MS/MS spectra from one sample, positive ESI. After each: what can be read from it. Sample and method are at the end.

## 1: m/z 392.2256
97.0105 5 C5H5S+
107.0491 6 C7H7O+
137.0412 7 C8H9S+
138.0370 8 C7H8NS+
140.0527 7 C7H10NS+
159.0793 8 C11H11O+
161.0958 17 C11H13O+
166.0680 21 C9H12NS+
180.0831 10 C10H14NS+
194.1000 7 C11H16NS+
342.1873 15 C21H28NOS+ (loss of CH6O2)
374.2134 27 C22H32NO2S+ (loss of H2O)
375.2152 6
392.2252 100 C22H34NO3S+ (precursor)
ID: Tentative composition C22H34NO3S+. (p = 0.70). RT = 3.7 min

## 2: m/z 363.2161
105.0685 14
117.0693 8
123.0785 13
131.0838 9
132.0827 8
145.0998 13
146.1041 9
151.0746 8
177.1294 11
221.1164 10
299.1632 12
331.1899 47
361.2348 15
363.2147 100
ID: Ion C21H31O5+, likely [M+H]+ of C21H30O5; structure open. RT = 3.6 min

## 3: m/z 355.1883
109.1015 6 C8H13+
119.0864 9 C9H11+
153.0884 6 C7H14NaO2+
227.1275 8 C12H19O4+
249.0805 5
255.1360 9 C15H20NaO2+
277.1405 9 C14H22NaO4+ (loss of C6H6)
283.1250 5
295.1679 7
355.1876 100 C20H28NaO4+ (precursor)
ID: Tentative composition C20H28NaO4+. (p = 0.85). RT = 3.7 min.
Chance of each structure for C20H28O4 [M+Na]+: CC=C(C)C(=O)OC1CCC(C)C2(C)CC3=C(C)C(=O)OC3CC12, p=0.12 | CC(C)=CC(=O)OC1CC=C(C)C2C3OC(=O)C(C)C3CCC12C, p=0.03 | CC=C(C)C(=O)OC1CCC2CC3OC(=O)C(C)=C3CC2(C)C1C, p=0.03 | other, p=0.82

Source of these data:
Organism or sample type: Cyanobacteria
Instrument: maXis
Study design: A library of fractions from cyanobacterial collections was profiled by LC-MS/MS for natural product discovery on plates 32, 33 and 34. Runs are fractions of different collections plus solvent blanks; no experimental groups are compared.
Project: Cyanobacteria Plate 32 33 34
Repository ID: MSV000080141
